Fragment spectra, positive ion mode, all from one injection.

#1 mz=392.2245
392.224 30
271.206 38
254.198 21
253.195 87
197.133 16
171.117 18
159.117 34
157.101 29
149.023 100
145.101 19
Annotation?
Ion formula probably C22H34NO3S+. Eluted at 2.5 min.
Peak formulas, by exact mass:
145.101 = C11H13+
149.023 = C8H5O3+
157.101 = C12H13+
159.117 = C12H15+
171.117 = C13H15+
197.133 = C15H17+
253.195 = C19H25+
271.206 = C19H27O+
392.224 = precursor

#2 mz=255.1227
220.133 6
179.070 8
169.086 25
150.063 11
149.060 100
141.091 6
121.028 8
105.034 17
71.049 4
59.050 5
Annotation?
[M+H]+ of C13H18O5; best candidate, uncertain: 2-[2-(2-hydroxyethoxy)ethoxy]ethyl benzoate, O=C(OCCOCCOCCO)c1ccccc1. Eluted at 2.5 min.
Peak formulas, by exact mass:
59.050 = C3H7O+
71.049 = C4H7O+
105.034 = C7H5O+
121.028 = C7H5O2+
141.091 = C8H13O2+
149.060 = C9H9O2+
169.086 = C9H13O3+ loss of C4H6O2
179.070 = C10H11O3+ loss of C3H8O2
Possible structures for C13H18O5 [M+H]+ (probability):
2-[2-(2-hydroxyethoxy)ethoxy]ethyl benzoate, O=C(OCCOCCOCCO)c1ccccc1 61%
something else 39%

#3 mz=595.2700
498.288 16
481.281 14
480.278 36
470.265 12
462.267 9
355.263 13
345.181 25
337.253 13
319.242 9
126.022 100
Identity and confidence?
Ion formula probably C26H47N2O9S2+. Another ion of the same compound would help confirm this. Eluted at 2.6 min.
Peak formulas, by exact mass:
126.022 = C2H8NO3S+
355.263 = C24H35O2+
462.267 = C22H40NO9+
498.288 = C26H44NO6S+ loss of H3NO3S

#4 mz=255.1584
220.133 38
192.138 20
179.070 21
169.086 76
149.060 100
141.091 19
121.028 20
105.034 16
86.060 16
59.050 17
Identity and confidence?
Likely formula C14H22O4 ([M+H]+, ion C14H23O4+). Much of the strong signal is not assigned to this ion. Eluted at 2.6 min.

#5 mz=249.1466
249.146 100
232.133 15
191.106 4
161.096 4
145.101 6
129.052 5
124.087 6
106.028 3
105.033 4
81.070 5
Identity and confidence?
Likely formula C13H22O3 ([M+Na]+, ion C13H22NaO3+). A better scan would help confirm this. Eluted at 2.6 min.
Peak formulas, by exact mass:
81.070 = C6H9+
105.033 = C7H5O+
129.052 = C4H10NaO3+
145.101 = C11H13+
161.096 = C11H13O+ loss of C2H9NaO2
249.146 = precursor

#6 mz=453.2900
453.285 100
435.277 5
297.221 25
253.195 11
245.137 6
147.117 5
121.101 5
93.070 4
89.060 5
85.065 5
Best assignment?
Small ions: 147.117 C11H15+, 121.101 C9H13+, 93.070 C7H9+, 89.060 C4H9O2+. Possible markers: 89.060 (polyethylene glycol unit). Eluted at 2.6 min.

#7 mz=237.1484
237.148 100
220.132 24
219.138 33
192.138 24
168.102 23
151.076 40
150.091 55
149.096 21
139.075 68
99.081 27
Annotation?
Likely formula C14H20O3 ([M+H]+, ion C14H21O3+). Eluted at 2.6 min.
Peak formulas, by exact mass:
99.081 = C6H11O+
139.075 = C8H11O2+ loss of C6H10O
149.096 = C10H13O+ loss of C4H8O2
151.076 = C9H11O2+ loss of C5H10O
219.138 = C14H19O2+ loss of H2O
237.148 = precursor

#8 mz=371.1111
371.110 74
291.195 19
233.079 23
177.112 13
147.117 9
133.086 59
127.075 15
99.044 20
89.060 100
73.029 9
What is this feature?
Likely formula C18H20O7 ([M+Na]+, ion C18H20NaO7+). A better scan would help confirm this. Eluted at 2.6 min.
Peak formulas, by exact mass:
73.029 = C3H5O2+
89.060 = C4H9O2+
99.044 = C5H7O2+
127.075 = C7H11O2+
133.086 = C6H13O3+
147.117 = C11H15+
233.079 = C11H14NaO4+
371.110 = precursor

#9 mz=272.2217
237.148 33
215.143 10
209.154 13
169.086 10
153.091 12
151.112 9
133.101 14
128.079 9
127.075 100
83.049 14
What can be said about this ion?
Likely formula C15H26O3 ([M+NH4]+, ion C15H30NO3+). Eluted at 2.6 min.
Peak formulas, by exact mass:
83.049 = C5H7O+
127.075 = C7H11O2+
133.101 = C10H13+
209.154 = C13H21O2+ loss of C2H9NO

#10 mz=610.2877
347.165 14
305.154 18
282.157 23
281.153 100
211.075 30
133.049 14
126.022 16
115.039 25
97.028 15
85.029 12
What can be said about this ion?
[M+NH4]+ of C30H40O12; a weak lead is Aceroside III, OCC1(O)COC(OCC2OC(OC3CCCCc4ccc(O)c(c4)Oc4ccc(cc4)CC3)C(O)C(O)C2O)C1O or something close to it. Eluted at 2.6 min.
Peak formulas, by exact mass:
85.029 = C4H5O2+
97.028 = C5H5O2+
115.039 = C5H7O3+
133.049 = C5H9O4+
211.075 = C14H11O2+
281.153 = C19H21O2+
305.154 = C21H21O2+
Possible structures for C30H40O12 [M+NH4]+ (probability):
Aceroside III, OCC1(O)COC(OCC2OC(OC3CCCCc4ccc(O)c(c4)Oc4ccc(cc4)CC3)C(O)C(O)C2O)C1O 34%
OCC1(O)COC(OCC2OC(OC3CCCCc4ccc(O)c(c4)Oc4cccc(c4)CC3)C(O)C(O)C2O)C1O 13%
something else 53%

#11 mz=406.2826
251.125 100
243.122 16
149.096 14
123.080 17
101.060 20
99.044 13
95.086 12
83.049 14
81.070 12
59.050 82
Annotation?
Ion formula probably C20H40NO7+. A better scan would help confirm this. Eluted at 2.6 min.
Peak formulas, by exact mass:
59.050 = C3H7O+
81.070 = C6H9+
83.049 = C5H7O+
95.086 = C7H11+
99.044 = C5H7O2+
101.060 = C5H9O2+
123.080 = C8H11O+
149.096 = C10H13O+

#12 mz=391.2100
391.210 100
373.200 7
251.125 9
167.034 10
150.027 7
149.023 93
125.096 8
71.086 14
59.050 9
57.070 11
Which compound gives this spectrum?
Ion formula probably C20H32NaO6+. Eluted at 2.6 min.
Peak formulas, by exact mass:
57.070 = C4H9+
59.050 = C3H7O+
71.086 = C5H11+
125.096 = C8H13O+
149.023 = C8H5O3+
167.034 = C8H7O4+
251.125 = C12H20NaO4+
373.200 = C20H30NaO5+ loss of H2O
391.210 = precursor

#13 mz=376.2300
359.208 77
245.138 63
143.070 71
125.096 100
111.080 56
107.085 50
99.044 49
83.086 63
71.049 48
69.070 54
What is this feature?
Small ions: 107.085 C8H11+, 83.086 C6H11+, 71.049 C4H7O+, 69.070 C5H9+. Eluted at 2.6 min.

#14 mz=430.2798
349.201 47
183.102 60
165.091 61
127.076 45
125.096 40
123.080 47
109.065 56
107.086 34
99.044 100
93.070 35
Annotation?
Composition C22H40NO7+; not identified further. A better scan would help confirm this. Eluted at 2.6 min.
Peak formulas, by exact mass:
93.070 = C7H9+
99.044 = C5H7O2+
107.086 = C8H11+
109.065 = C7H9O+
123.080 = C8H11O+
125.096 = C8H13O+
127.076 = C7H11O2+
165.091 = C10H13O2+
183.102 = C10H15O3+
349.201 = C20H29O5+ loss of C2H11NO2

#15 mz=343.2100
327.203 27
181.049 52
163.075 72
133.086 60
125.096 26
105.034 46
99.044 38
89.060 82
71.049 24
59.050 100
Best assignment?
Likely formula C18H30O6 ([M+H]+, ion C18H31O6+). Eluted at 2.6 min.
Peak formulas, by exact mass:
59.050 = C3H7O+
71.049 = C4H7O+
89.060 = C4H9O2+
99.044 = C5H7O2+
105.034 = C7H5O+
125.096 = C8H13O+
133.086 = C6H13O3+
163.075 = C10H11O2+
181.049 = C9H9O4+

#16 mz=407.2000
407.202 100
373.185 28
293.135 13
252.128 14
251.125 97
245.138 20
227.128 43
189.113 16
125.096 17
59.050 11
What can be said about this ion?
Small ions: 59.050 C3H7O+. Ranked ion formulas (unconfirmed): C17H31N2O9+ (84% of fragment height). Eluted at 2.7 min.

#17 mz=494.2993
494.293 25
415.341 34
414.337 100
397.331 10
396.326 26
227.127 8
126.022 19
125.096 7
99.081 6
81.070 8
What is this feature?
Small ions: 125.096 C8H13O+, 99.081 C6H11O+, 81.070 C6H9+. Eluted at 2.7 min.

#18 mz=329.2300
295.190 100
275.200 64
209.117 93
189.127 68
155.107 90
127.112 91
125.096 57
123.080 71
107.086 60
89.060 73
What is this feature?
Likely formula C18H32O5 ([M+H]+, ion C18H33O5+). Eluted at 2.7 min.
Peak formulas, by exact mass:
107.086 = C8H11+
123.080 = C8H11O+
125.096 = C8H13O+
127.112 = C8H15O+
155.107 = C9H15O2+
275.200 = C18H27O2+ loss of 3 H2O
295.190 = C17H27O4+ loss of CH6O

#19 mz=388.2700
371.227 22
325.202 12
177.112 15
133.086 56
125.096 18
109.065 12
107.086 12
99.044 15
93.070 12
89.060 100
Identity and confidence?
Likely formula C20H34O6 ([M+NH4]+, ion C20H38NO6+). Eluted at 2.7 min.
Peak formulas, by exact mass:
89.060 = C4H9O2+
93.070 = C7H9+
99.044 = C5H7O2+
107.086 = C8H11+
109.065 = C7H9O+
125.096 = C8H13O+
133.086 = C6H13O3+
177.112 = C8H17O4+
325.202 = C18H29O5+ loss of C2H9NO

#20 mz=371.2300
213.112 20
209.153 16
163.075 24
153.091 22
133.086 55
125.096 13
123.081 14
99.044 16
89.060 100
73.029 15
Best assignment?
[M+H]+ of C16H34O9; a weak lead is Octaethylene glycol, OCCOCCOCCOCCOCCOCCOCCOCCO or something close to it. A better scan would help confirm this. Eluted at 2.7 min.
Peak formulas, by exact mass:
73.029 = C3H5O2+
89.060 = C4H9O2+
99.044 = C5H7O2+
123.081 = C8H11O+
125.096 = C8H13O+
133.086 = C6H13O3+
153.091 = C9H13O2+
163.075 = C10H11O2+
209.153 = C13H21O2+
Possible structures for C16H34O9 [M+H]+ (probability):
Octaethylene glycol, OCCOCCOCCOCCOCCOCCOCCOCCO 36%
something else 64%

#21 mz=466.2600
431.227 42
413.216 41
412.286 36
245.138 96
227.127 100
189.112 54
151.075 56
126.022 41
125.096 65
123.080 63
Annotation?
Ranked ion formulas (unconfirmed): C25H40NO5S+ (95% of fragment height). Eluted at 2.7 min.

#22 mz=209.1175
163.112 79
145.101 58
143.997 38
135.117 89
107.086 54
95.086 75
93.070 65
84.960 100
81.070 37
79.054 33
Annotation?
Composition C12H17O3+; not identified further. Eluted at 2.7 min.
Peak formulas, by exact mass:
79.054 = C6H7+
81.070 = C6H9+
93.070 = C7H9+
95.086 = C7H11+
107.086 = C8H11+
135.117 = C10H15+ loss of C2H2O3
145.101 = C11H13+ loss of CH2O2 + H2O
163.112 = C11H15O+ loss of CH2O2

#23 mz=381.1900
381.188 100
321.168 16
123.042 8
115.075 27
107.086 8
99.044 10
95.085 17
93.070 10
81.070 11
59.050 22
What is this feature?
Ion formula probably C20H29O7+. Eluted at 2.7 min.
Peak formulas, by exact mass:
59.050 = C3H7O+
81.070 = C6H9+
93.070 = C7H9+
95.085 = C7H11+
99.044 = C5H7O2+
107.086 = C8H11+
115.075 = C6H11O2+
321.168 = C18H25O5+ loss of C2H4O2
381.188 = precursor

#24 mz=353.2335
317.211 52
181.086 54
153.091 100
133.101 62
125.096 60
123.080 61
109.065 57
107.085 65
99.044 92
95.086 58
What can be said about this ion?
Likely formula C20H32O5 ([M+H]+, ion C20H33O5+). Eluted at 2.7 min.
Peak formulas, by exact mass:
95.086 = C7H11+
99.044 = C5H7O2+
107.085 = C8H11+
109.065 = C7H9O+
123.080 = C8H11O+
125.096 = C8H13O+
133.101 = C10H13+
153.091 = C9H13O2+
181.086 = C10H13O3+
317.211 = C20H29O3+ loss of 2 H2O

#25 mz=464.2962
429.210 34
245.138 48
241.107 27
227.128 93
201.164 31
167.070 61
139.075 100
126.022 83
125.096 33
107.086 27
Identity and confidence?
Small ions: 107.086 C8H11+. Eluted at 2.7 min.

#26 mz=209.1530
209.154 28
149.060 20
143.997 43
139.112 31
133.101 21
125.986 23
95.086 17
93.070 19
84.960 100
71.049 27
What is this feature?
Likely formula C13H20O2 ([M+H]+, ion C13H21O2+). Eluted at 2.7 min.
Peak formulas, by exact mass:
71.049 = C4H7O+
93.070 = C7H9+
95.086 = C7H11+
133.101 = C10H13+ loss of C3H8O2
139.112 = C9H15O+ loss of C4H6O
209.154 = precursor

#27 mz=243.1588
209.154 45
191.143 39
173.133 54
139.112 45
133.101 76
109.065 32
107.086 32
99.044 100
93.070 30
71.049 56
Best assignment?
Likely formula C13H22O4 ([M+H]+, ion C13H23O4+). Eluted at 2.7 min.
Peak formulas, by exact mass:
71.049 = C4H7O+
93.070 = C7H9+
99.044 = C5H7O2+
107.086 = C8H11+
109.065 = C7H9O+
133.101 = C10H13+
139.112 = C9H15O+

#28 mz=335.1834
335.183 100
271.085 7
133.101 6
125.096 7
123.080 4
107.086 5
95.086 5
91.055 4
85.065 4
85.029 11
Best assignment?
Small ions: 133.101 C10H13+, 107.086 C8H11+, 95.086 C7H11+, 91.055 C7H7+, 85.029 C4H5O2+. Possible markers: 91.055 (benzyl or tropylium). Eluted at 2.7 min.

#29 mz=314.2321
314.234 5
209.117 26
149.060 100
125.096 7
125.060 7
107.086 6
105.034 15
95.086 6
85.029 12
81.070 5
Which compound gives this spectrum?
Ion formula probably C17H32NO4+. Eluted at 2.8 min.
Peak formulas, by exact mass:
81.070 = C6H9+
85.029 = C4H5O2+
95.086 = C7H11+
105.034 = C7H5O+
107.086 = C8H11+
125.060 = C7H9O2+
125.096 = C8H13O+
149.060 = C9H9O2+
314.234 = precursor

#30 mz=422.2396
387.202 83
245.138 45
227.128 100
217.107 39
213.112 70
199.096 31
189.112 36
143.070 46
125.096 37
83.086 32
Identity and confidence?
Ion formula probably C19H36NO9+. Eluted at 2.8 min.
Peak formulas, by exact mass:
83.086 = C6H11+
125.096 = C8H13O+
143.070 = C7H11O3+
189.112 = C9H17O4+
199.096 = C10H15O4+
213.112 = C11H17O4+
217.107 = C10H17O5+
227.128 = C12H19O4+
245.138 = C12H21O5+
387.202 = C19H31O8+ loss of H2O + NH3

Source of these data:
Sample origin: Homo sapiens
Acquired on: Q Exactive
This injection: time: day 4; material: feces; method: C18 reverse phase, positive ESI, Q Exactive; extract: ethanol-water (9:1)
Repository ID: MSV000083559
